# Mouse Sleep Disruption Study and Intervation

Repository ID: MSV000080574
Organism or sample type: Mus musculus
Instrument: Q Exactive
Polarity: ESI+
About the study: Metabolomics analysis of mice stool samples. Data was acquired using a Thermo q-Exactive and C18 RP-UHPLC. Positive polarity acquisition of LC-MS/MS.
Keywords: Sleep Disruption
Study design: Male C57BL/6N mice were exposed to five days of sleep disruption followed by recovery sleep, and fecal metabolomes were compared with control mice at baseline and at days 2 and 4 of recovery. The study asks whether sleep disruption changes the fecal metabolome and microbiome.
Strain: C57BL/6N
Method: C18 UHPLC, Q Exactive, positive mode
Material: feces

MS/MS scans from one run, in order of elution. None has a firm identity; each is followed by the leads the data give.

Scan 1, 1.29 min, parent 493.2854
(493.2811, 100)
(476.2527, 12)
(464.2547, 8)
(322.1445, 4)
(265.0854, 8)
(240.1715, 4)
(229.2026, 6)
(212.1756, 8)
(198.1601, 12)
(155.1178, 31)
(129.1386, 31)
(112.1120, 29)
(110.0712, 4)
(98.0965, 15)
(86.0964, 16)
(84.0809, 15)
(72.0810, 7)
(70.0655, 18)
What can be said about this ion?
Low-mass fragments fit 129.1386 C7H17N2+, 112.1120 C7H14N+, 86.0964 C5H12N+, 84.0809 C5H10N+, 70.0655 C4H8N+. No confident formula. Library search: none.

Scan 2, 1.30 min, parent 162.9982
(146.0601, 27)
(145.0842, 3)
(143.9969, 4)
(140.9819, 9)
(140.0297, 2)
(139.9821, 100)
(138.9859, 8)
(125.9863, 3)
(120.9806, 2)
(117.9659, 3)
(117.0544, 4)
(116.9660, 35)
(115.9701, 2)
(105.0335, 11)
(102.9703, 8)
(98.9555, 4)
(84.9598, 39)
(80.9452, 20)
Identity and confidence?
Likely inorganic or metal-containing ion. This scan alone may not settle the call. Confidence 0.78.

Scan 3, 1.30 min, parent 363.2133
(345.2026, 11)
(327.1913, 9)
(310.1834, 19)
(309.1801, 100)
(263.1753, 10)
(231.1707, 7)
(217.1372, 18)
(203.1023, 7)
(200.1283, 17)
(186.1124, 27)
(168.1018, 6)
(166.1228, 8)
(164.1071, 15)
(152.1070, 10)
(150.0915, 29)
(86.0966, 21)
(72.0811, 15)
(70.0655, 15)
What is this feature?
Precursor loses H2O to 345.2026, 3 H2O to 309.1801. C16H31N2O7+; most likely C16H30N2O7 as [M+H]+. No structure assigned. Confidence 0.83.

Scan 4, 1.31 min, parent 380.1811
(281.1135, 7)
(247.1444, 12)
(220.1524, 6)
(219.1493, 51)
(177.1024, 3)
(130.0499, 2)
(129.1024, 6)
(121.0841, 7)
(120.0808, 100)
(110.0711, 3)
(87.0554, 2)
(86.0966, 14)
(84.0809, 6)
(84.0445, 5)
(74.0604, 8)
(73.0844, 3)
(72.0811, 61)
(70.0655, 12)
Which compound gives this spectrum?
[M+H]+ of C18H25N3O6; a weak lead is Val-Phe-Asp, CC(C)C(N)C(=O)NC(Cc1ccccc1)C(=O)NC(CC(=O)O)C(=O)O or something close to it. Confidence 0.62.
Candidates for C18H25N3O6 [M+H]+, with the chance of each: Val-Phe-Asp, CC(C)C(N)C(=O)NC(Cc1ccccc1)C(=O)NC(CC(=O)O)C(=O)O: 62%; not listed: 38%

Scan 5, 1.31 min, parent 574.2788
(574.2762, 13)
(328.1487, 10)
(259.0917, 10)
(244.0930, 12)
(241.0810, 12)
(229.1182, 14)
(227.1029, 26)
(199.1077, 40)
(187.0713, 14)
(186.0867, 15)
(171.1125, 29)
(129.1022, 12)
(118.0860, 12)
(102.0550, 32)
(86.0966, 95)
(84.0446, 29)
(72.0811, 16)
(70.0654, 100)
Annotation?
Low-mass fragments fit 102.0550 C4H8NO2+, 86.0966 C5H12N+, 84.0446 C4H6NO+, 72.0811 C4H10N+, 70.0654 C4H8N+. No confident formula. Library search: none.

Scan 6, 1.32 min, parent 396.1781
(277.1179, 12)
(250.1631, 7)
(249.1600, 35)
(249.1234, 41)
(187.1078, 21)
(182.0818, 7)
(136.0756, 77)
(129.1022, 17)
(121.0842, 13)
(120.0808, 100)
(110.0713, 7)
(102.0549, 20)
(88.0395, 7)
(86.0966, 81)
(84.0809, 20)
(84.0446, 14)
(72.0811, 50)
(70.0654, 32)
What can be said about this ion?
C18H26N3O7+; most likely C18H25N3O7 as [M+H]+. No structure assigned. This scan alone may not settle the call. Confidence 0.88.
Candidates for C18H25N3O7 [M+H]+, with the chance of each: Val-Asp-Tyr, CC(C)C(N)C(=O)NC(CC(=O)O)C(=O)NC(Cc1ccc(O)cc1)C(=O)O: 39%; not listed: 61%

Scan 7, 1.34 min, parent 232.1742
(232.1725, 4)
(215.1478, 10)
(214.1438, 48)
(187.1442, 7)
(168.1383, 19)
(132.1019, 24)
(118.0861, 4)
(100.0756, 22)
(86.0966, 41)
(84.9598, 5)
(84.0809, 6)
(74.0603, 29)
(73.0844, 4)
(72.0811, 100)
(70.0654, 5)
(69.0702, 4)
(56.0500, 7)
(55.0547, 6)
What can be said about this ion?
C11H23N2O3+; most likely C11H22N2O3 as [M+H]+. No structure assigned. What was isolated is the M+1 isotope of that ion. Confidence 0.91.

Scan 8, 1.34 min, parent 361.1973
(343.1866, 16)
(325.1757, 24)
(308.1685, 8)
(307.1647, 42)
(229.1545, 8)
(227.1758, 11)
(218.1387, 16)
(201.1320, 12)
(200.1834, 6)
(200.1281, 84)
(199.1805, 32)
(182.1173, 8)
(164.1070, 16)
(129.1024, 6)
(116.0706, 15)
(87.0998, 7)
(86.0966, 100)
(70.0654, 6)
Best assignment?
Precursor loses H2O to 343.1866, 2 H2O to 325.1757, 3 H2O to 307.1647. C16H29N2O7+; most likely C16H28N2O7 as [M+H]+. No structure assigned. Likely class: Carboxylic acids and derivatives. Confidence 0.90.
